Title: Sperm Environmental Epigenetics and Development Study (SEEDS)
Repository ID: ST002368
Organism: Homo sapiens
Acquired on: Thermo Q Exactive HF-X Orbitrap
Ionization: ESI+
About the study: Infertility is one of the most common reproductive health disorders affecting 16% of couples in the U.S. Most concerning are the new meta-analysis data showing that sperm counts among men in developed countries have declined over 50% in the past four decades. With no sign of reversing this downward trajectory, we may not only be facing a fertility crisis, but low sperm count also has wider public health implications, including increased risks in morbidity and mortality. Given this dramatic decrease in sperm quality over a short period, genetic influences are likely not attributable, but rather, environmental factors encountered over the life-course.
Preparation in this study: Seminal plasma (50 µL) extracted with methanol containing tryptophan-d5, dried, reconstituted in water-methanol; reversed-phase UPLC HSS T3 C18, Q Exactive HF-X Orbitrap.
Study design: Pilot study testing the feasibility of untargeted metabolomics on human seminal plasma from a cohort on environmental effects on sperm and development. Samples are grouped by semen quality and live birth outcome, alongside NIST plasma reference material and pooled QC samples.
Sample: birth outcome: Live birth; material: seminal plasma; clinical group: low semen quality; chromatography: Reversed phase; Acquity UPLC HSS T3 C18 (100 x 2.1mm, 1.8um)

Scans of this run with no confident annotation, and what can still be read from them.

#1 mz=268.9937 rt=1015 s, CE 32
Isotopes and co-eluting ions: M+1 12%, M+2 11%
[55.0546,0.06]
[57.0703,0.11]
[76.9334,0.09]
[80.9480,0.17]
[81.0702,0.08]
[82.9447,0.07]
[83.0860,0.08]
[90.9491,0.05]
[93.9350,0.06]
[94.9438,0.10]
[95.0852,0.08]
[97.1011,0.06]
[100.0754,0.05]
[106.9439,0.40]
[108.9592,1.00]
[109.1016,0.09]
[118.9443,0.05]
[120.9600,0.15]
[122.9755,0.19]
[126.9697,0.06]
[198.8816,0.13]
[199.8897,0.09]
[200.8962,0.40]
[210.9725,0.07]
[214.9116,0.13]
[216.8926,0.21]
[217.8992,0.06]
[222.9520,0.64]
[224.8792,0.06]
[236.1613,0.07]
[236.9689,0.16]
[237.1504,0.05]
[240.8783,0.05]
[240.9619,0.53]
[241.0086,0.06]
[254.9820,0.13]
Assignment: Likely inorganic or metal-containing ion.

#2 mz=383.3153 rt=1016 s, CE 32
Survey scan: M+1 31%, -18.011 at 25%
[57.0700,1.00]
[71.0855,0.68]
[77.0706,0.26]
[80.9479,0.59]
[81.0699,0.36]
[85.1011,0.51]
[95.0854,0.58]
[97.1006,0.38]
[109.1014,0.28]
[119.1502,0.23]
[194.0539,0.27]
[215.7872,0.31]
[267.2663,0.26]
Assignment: Small ions: 109.1014 C8H13+, 95.0854 C7H11+, 85.1011 C6H13+, 81.0699 C6H9+, 77.0706 C2H9N2O+, 71.0855 C5H11+, 57.0700 C4H9+. No confident formula. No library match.

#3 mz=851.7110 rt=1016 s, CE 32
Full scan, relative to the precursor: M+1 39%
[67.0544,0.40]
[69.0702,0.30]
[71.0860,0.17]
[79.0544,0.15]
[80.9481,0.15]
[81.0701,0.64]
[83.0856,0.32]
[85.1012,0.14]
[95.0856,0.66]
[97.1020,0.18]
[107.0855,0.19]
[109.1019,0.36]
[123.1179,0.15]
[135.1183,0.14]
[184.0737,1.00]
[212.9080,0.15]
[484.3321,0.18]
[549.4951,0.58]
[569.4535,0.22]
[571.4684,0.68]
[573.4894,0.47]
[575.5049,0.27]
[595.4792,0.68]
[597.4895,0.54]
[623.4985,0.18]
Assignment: Small ions: 109.1019 C8H13+, 107.0855 C8H11+, 95.0856 C7H11+, 85.1012 C6H13+, 83.0856 C6H11+, 81.0701 C6H9+, 79.0544 C6H7+, 71.0860 C5H11+, 69.0702 C5H9+, 67.0544 C5H7+. No confident formula. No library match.

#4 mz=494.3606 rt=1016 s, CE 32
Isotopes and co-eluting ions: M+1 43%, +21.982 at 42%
[80.9481,0.49]
[105.0338,0.35] = C7H5O+
[131.0696,0.23] = C6H11O3+
[269.9598,1.00]
[322.3483,0.78] = C22H44N+
[340.3567,0.34] = C22H46NO+
Assignment: Tentative composition C25H53NO6P+. A better scan would help confirm this.

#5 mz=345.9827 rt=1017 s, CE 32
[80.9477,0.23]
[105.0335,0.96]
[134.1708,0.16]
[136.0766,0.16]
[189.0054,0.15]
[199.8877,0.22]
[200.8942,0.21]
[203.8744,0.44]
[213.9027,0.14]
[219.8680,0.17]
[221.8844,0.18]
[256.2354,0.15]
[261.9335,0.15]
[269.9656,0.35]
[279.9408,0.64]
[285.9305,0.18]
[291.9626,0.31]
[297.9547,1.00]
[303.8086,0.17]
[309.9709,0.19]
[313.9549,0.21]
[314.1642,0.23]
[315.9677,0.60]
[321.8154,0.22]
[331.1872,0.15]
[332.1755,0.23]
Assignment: Likely inorganic or metal-containing ion. The spectrum may be mixed.

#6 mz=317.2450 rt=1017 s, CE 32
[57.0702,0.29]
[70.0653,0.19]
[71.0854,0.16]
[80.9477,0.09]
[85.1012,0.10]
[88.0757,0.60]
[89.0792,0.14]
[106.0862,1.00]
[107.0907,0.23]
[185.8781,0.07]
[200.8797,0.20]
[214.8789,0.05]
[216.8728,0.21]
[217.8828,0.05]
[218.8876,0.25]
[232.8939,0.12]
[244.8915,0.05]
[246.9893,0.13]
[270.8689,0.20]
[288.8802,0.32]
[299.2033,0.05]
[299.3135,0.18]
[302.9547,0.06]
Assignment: Small ions: 106.0862 C4H12NO2+, 88.0757 C4H10NO+, 85.1012 C6H13+, 71.0854 C5H11+, 70.0653 C4H8N+, 57.0702 C4H9+. No confident formula. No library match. The spectrum may be mixed.

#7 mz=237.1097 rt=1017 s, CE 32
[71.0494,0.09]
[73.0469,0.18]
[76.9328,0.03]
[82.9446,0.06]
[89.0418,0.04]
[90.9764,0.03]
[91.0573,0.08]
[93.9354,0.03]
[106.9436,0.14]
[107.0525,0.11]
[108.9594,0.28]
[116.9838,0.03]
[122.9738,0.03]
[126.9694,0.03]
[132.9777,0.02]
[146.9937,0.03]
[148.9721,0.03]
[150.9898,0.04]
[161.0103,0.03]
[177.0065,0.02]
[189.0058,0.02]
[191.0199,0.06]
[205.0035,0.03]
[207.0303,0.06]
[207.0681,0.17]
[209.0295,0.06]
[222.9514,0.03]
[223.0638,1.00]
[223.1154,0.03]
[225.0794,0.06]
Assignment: Likely siloxane background ion. The spectrum may be mixed.

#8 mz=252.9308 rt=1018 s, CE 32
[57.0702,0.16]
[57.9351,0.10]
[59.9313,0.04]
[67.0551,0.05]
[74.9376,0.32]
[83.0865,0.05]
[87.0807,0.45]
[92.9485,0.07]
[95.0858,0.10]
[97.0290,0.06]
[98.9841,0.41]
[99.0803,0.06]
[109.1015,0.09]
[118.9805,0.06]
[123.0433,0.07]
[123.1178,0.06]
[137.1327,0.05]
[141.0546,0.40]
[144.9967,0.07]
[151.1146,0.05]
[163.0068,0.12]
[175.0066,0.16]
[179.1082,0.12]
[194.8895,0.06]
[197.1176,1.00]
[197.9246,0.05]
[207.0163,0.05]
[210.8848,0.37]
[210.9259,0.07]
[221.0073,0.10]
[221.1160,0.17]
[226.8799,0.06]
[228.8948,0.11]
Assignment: Losses from the precursor: C3H6 to 210.8848. No confident formula. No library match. The spectrum may be mixed.

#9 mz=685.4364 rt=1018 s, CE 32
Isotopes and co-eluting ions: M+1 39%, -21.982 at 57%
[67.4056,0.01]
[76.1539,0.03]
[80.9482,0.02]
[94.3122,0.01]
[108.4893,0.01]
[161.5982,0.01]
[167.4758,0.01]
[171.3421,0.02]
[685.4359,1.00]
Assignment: Ion formula C42H63NaO4P+; adduct and structure open. This ion alone may not settle the call.

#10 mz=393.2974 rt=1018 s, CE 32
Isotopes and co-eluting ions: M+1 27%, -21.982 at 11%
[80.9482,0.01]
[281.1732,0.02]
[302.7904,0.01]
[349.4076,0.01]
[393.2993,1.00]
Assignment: Tentative composition C22H42NaO4+.

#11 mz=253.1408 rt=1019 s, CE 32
[57.0702,0.06] = C4H9+
[57.9350,0.05]
[69.0694,0.03] = C5H9+
[74.9374,0.17]
[75.9360,0.03]
[81.0702,0.03] = C6H9+
[87.0804,0.33] = C5H11O+
[90.9768,0.03]
[92.9484,0.03]
[96.9474,0.03]
[97.0289,0.06] = C5H5O2+
[98.9841,0.28]
[99.0802,0.04] = C6H11O+
[141.0549,0.24] = C7H9O3+
[163.0068,0.05]
[175.0057,0.11]
[179.1069,0.10] = C11H15O2+
[196.9168,0.04]
[197.1176,0.60] = C11H17O3+
[207.0161,0.04]
[210.8842,0.21]
[211.8819,0.10]
[221.0120,0.08]
[221.1161,0.09]
[228.8960,0.07]
[251.0684,0.03]
[253.1415,1.00] = C12H22NaO4+ precursor
Assignment: Tentative composition C12H22NaO4+. The spectrum may be mixed.
Ranked candidates for C12H22O4 [M+Na]+: 40% Dodecanedioic acid, O=C(O)CCCCCCCCCCC(=O)O; 60% not listed

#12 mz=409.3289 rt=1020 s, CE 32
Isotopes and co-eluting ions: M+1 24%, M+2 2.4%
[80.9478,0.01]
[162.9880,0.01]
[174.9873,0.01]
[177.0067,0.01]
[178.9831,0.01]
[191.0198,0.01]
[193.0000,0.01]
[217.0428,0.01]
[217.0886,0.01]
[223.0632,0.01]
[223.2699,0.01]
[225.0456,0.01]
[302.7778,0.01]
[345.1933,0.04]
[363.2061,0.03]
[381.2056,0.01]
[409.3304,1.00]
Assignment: Tentative composition C23H46NaO4+. This ion alone may not settle the call.

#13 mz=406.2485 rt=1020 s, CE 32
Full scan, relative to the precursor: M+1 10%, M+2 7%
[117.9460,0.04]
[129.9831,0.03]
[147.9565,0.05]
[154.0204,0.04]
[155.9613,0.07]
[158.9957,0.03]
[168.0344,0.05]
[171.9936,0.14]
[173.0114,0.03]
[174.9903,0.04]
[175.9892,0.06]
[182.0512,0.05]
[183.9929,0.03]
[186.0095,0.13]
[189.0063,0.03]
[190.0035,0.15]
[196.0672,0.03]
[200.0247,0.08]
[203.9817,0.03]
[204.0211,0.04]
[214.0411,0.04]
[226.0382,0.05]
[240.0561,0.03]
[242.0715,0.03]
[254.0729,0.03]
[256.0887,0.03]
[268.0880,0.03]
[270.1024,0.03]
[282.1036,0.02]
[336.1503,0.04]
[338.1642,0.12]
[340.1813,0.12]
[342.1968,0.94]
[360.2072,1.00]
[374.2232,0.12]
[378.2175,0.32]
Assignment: Losses from the precursor: C2H4 to 378.2175, CH4O to 374.2232, C2H6O to 360.2072. No confident formula. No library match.

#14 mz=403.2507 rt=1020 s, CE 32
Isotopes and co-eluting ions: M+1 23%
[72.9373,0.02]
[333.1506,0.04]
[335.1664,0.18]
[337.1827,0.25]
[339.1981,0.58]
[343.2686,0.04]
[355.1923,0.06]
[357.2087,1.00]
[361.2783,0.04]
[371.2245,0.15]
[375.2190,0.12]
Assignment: Losses from the precursor: C2H4 to 375.2190, CH4O to 371.2245, C2H6O to 357.2087. No confident formula. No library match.

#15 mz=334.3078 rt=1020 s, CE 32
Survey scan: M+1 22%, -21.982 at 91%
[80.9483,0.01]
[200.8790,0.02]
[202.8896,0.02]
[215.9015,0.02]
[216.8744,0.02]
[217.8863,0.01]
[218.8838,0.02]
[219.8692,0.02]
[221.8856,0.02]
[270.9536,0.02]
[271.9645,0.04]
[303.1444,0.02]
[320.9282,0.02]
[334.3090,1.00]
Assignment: Ion formula C20H41NNaO+; adduct and structure open. This ion alone may not settle the call.
